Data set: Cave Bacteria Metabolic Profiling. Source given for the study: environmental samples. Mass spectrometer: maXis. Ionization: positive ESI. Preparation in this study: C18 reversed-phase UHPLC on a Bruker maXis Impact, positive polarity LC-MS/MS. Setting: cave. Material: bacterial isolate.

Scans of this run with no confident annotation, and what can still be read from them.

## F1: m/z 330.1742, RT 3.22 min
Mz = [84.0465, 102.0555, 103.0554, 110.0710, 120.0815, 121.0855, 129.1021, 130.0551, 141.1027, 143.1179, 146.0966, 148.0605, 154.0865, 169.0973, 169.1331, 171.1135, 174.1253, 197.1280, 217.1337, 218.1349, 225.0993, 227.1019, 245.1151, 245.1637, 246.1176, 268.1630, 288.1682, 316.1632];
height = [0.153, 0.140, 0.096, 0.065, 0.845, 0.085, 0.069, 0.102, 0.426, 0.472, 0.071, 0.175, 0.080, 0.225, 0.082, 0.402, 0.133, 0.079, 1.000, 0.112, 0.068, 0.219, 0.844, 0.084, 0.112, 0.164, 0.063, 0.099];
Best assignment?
By mass alone: 102.0555 C4H8NO2+. Formula: undetermined. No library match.

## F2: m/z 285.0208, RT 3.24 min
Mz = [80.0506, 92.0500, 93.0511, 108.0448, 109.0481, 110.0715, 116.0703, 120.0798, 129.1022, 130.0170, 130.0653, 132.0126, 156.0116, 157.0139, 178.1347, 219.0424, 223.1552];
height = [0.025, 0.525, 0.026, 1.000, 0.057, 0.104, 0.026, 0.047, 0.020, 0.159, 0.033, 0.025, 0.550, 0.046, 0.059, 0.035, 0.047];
assignment = ["", "C6H6N+", "", "C6H6NO+", "", "C5H8N3+", "", "C8H10N+", "", "C4H5ClN3+", "", "", "C6H6NO2S+", "", "", "", ""]
Identity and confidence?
[M+H]+ of C10H9ClN4O2S, probably Sulfachloropyridazine, Nc1ccc(S(=O)(=O)Nc2ccc(Cl)nn2)cc1. Class: Benzene and substituted derivatives.
Structure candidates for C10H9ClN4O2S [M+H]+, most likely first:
  Sulfachloropyridazine, Nc1ccc(S(=O)(=O)Nc2ccc(Cl)nn2)cc1 87%
  Sulfaclozine, Nc1ccc(S(=O)(=O)Nc2cncc(Cl)n2)cc1 4%
  something else 9%

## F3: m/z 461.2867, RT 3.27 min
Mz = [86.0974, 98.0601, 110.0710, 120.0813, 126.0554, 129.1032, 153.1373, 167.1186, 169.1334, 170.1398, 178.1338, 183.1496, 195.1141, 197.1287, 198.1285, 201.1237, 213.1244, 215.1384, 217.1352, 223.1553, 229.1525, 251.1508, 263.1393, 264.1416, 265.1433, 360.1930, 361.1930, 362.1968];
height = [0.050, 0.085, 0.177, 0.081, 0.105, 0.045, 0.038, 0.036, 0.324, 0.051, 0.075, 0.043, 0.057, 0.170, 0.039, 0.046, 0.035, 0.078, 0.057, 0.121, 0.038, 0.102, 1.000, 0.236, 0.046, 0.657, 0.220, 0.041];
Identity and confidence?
Formula candidates: C22H41N2O8+, score 0.11. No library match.

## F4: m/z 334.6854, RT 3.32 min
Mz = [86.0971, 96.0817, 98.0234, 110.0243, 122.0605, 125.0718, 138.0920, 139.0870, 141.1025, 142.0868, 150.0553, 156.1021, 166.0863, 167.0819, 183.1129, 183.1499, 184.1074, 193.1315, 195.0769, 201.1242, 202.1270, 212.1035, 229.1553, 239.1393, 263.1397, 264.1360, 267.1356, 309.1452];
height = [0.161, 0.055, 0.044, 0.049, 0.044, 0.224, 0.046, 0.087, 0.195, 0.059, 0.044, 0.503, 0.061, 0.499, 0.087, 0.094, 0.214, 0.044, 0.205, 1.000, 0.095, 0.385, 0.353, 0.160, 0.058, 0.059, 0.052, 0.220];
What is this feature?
By mass alone: 96.0817 C6H10N+, 86.0971 C5H12N+. Commonly read as 86.0971 (leucine or isoleucine immonium), though other structures fit. Formula: undetermined. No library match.

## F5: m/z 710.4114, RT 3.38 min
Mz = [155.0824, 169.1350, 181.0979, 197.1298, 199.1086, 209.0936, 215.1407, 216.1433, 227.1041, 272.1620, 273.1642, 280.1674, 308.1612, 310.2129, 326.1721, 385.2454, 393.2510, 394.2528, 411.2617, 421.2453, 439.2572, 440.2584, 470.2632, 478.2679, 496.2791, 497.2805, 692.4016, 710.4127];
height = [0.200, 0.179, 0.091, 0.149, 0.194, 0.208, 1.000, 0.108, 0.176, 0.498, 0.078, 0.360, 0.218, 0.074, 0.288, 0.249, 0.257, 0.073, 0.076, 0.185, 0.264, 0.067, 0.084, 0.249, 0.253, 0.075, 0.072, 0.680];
assignment = ["C7H11N2O2+", "C9H17N2O+", "C9H13N2O2+", "C10H17N2O2+", "C9H15N2O3+", "C10H13N2O3+", "", "", "", "", "", "", "", "C16H28N3O3+", "", "", "", "", "", "", "", "", "", "", "C23H38N5O7+", "", "C33H54N7O9+ (loss of H2O)", "precursor"]
Annotation?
[M+H]+ of C33H55N7O10; a weak lead is CC(C)CC(NC(=O)C(NC(=O)C1CCCN1C(=O)C(N)CCC(=O)O)C(C)C)C(=O)NCC(=O)N1CCCC1C(=O)NC(C(=O)O)C(C)C or something close to it. Class: Polypeptides.
Structure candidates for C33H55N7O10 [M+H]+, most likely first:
  CC(C)CC(NC(=O)C(NC(=O)C1CCCN1C(=O)C(N)CCC(=O)O)C(C)C)C(=O)NCC(=O)N1CCCC1C(=O)NC(C(=O)O)C(C)C 66%
  something else 34%

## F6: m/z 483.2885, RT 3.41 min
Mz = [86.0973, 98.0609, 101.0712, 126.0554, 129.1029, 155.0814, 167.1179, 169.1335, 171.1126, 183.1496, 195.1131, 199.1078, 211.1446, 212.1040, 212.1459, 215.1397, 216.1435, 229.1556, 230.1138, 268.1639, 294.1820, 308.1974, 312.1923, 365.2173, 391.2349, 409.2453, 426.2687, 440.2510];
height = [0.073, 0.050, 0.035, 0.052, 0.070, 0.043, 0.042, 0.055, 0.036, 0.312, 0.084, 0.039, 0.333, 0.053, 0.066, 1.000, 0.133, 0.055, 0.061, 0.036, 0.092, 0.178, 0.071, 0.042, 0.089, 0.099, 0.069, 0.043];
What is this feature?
By mass alone: 86.0973 C5H12N+. Formula candidates: C25H43N2O5S+, score 0.09. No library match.

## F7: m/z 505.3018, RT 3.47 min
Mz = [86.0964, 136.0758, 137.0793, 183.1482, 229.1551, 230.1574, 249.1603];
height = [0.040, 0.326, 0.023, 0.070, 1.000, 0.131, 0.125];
assignment = ["", "C8H10NO+", "", "C10H19N2O+", "C11H21N2O3+", "", "C14H21N2O2+"]
Annotation?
[M+H]+ of C26H40N4O6; a weak lead is CCC(C)C(NC(=O)C1CCCN1C(=O)C(NC(=O)C(N)Cc1ccc(O)cc1)C(C)CC)C(=O)O or something close to it.
Structure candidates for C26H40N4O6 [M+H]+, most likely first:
  CCC(C)C(NC(=O)C1CCCN1C(=O)C(NC(=O)C(N)Cc1ccc(O)cc1)C(C)CC)C(=O)O 38%
  CCC(C)C(NC(=O)C1CCCN1C(=O)C(CC(C)C)NC(=O)C(N)Cc1ccc(O)cc1)C(=O)O (in silico) 3%
  CCC(C)C(NC(=O)C(N)Cc1ccc(O)cc1)C(=O)N1CCCC1C(=O)NC(CC(C)C)C(=O)O (in silico) 3%
  something else 56%

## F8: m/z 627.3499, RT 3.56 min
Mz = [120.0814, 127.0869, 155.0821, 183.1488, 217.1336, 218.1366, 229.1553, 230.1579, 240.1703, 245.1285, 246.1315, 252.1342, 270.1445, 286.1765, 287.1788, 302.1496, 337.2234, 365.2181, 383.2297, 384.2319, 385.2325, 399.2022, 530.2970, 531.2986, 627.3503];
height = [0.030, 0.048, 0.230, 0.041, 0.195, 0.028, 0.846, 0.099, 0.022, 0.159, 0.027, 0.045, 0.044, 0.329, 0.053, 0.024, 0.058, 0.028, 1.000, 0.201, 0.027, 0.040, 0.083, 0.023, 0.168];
assignment = ["", "C6H11N2O+", "C7H11N2O2+", "C10H19N2O+", "C13H17N2O+", "", "C11H21N2O3+", "", "", "C14H17N2O2+", "", "C12H18N3O3+", "C12H20N3O4+", "C13H24N3O4+", "", "", "", "", "", "", "", "", "C27H40N5O6+ (loss of C5H7NO)", "", "precursor"]
Which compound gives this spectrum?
Likely Isoleucine, L-prolyl-phenylalanyl-prolylglycyl-prolyl-, CCC(C)C(NC(=O)C1CCCN1C(=O)CNC(=O)C1CCCN1C(=O)C(Cc1ccccc1)NC(=O)C1CCCN1)C(=O)O or a close isomer (C32H46N6O7, [M+H]+).
Structure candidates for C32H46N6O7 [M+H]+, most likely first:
  Isoleucine, L-prolyl-phenylalanyl-prolylglycyl-prolyl-, CCC(C)C(NC(=O)C1CCCN1C(=O)CNC(=O)C1CCCN1C(=O)C(Cc1ccccc1)NC(=O)C1CCCN1)C(=O)O 71%
  CC(C)CC(NC(=O)C1CCCN1C(=O)CNC(=O)C1CCCN1C(=O)C(Cc1ccccc1)NC(=O)C1CCCN1)C(=O)O (in silico) 3%
  something else 26%

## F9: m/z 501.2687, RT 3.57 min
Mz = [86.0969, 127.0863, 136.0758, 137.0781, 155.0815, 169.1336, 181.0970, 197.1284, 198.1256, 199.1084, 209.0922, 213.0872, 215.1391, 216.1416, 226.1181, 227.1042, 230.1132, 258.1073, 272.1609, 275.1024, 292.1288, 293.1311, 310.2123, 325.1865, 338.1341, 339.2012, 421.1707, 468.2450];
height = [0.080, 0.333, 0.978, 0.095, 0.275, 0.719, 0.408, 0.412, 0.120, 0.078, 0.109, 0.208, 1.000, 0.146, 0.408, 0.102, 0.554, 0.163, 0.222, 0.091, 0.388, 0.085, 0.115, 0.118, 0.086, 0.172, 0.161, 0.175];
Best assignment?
By mass alone: 86.0969 C5H12N+. Formula: undetermined. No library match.

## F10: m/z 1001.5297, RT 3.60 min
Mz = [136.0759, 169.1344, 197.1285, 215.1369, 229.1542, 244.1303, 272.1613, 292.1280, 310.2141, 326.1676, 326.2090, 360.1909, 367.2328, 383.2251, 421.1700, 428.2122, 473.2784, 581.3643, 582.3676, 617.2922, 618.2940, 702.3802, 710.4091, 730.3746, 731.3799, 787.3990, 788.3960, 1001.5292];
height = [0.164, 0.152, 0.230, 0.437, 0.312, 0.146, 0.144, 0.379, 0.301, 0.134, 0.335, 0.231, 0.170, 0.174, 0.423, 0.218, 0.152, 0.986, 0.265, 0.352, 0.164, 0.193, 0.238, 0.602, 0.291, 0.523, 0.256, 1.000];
assignment = ["C8H10NO+", "C9H17N2O+", "C10H17N2O2+", "", "", "", "", "", "", "", "", "", "", "", "", "", "", "", "", "", "", "", "", "", "", "", "", "precursor"]
What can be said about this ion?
[M+H]+ of C47H72N10O14; a weak lead is CC(C)CC(NC(=O)C(NC(=O)C1CCCN1C(=O)C(CCC(=O)O)NC(=O)C(CCC(N)=O)NC(=O)C(N)Cc1ccc(O)cc1)C(C)C)C(=O)NCC(=O)N1CCCC1C(=O)NC(C(=O)O)C(C)C or something close to it. This scan alone may not settle the call.
Structure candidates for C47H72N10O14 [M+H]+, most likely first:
  CC(C)CC(NC(=O)C(NC(=O)C1CCCN1C(=O)C(CCC(=O)O)NC(=O)C(CCC(N)=O)NC(=O)C(N)Cc1ccc(O)cc1)C(C)C)C(=O)NCC(=O)N1CCCC1C(=O)NC(C(=O)O)C(C)C 31%
  something else 69%

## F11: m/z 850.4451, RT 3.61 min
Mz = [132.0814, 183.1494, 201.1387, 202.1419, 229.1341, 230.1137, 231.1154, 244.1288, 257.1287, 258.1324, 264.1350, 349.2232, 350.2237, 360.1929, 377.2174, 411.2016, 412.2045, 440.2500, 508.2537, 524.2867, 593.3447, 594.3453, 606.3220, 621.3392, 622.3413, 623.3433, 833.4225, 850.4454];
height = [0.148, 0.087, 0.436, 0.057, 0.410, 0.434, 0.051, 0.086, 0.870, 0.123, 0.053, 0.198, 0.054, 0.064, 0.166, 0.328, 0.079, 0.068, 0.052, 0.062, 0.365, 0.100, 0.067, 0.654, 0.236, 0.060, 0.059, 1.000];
assignment = ["C9H10N+", "C10H19N2O+", "C13H17N2+", "", "C14H17N2O+", "", "", "", "", "", "C13H18N3O3+", "", "", "", "", "", "", "", "", "", "", "", "", "", "", "", "C42H57N8O10+ (loss of NH3)", "precursor"]
What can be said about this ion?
Tentative composition C42H60N9O10+.

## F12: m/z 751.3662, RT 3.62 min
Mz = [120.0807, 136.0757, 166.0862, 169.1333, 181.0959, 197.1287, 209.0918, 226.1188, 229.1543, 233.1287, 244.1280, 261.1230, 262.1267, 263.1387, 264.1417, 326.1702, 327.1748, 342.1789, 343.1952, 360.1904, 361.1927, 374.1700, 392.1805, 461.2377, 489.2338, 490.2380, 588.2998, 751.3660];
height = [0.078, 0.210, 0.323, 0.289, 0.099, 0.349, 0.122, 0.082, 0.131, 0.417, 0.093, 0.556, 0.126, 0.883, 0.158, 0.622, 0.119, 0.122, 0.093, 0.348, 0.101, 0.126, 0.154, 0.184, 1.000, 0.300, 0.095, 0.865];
assignment = ["C8H10N+", "C8H10NO+", "C9H12NO2+", "C9H17N2O+", "", "C10H17N2O2+", "C10H13N2O3+", "C10H16N3O3+", "C11H21N2O3+", "C13H17N2O2+", "", "C14H17N2O3+", "", "C14H19N2O3+", "", "", "", "", "", "", "", "", "", "", "", "", "", "precursor"]
What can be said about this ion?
Likely CC(C)C(NC(=O)C1CCCN1C(=O)C(N)Cc1ccc(O)cc1)C(=O)NC(CCC(=O)O)C(=O)N1CCCC1C(=O)NC(Cc1ccccc1)C(=O)O or a close isomer (C38H50N6O10, [M+H]+). Class: Carboxylic acids and derivatives.
Structure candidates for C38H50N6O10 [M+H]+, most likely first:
  CC(C)C(NC(=O)C1CCCN1C(=O)C(N)Cc1ccc(O)cc1)C(=O)NC(CCC(=O)O)C(=O)N1CCCC1C(=O)NC(Cc1ccccc1)C(=O)O 77%
  something else 23%

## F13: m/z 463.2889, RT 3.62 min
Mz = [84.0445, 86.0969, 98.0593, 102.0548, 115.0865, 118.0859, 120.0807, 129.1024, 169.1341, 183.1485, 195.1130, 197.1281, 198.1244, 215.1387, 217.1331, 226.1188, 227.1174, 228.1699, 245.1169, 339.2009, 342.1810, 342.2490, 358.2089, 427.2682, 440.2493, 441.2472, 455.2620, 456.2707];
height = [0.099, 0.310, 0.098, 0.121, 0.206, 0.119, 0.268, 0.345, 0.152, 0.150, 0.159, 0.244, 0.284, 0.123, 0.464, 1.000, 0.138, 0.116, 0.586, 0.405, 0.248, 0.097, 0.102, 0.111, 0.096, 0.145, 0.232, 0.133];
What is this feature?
Precursor loses 2 H2O to 427.2682. By mass alone: 118.0859 C5H12NO2+, 115.0865 C5H11N2O+, 102.0548 C4H8NO2+, 86.0969 C5H12N+. Commonly read as 86.0969 (leucine or isoleucine immonium), though other structures fit. Formula: undetermined. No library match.

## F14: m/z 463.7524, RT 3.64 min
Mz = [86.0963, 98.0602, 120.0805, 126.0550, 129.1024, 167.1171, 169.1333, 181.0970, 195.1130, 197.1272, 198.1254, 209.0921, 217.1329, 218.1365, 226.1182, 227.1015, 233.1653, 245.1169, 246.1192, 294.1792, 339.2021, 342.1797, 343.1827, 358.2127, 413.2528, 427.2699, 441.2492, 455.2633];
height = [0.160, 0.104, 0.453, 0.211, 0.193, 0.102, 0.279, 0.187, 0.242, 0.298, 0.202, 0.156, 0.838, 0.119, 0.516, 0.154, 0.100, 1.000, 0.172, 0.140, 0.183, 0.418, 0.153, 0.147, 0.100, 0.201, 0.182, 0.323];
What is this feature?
By mass alone: 86.0963 C5H12N+. Commonly read as 86.0963 (leucine or isoleucine immonium), though other structures fit. Formula: undetermined. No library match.

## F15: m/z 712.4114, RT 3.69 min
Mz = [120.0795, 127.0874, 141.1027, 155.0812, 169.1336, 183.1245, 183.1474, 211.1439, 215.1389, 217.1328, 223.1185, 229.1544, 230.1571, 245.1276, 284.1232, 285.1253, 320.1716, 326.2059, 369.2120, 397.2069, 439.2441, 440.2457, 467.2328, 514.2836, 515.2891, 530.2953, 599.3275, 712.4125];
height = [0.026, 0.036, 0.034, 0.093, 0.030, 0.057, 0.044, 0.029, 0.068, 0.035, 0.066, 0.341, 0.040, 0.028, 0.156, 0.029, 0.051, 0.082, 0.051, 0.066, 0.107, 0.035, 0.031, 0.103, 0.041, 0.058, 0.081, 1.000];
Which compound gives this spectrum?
Formula: undetermined. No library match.
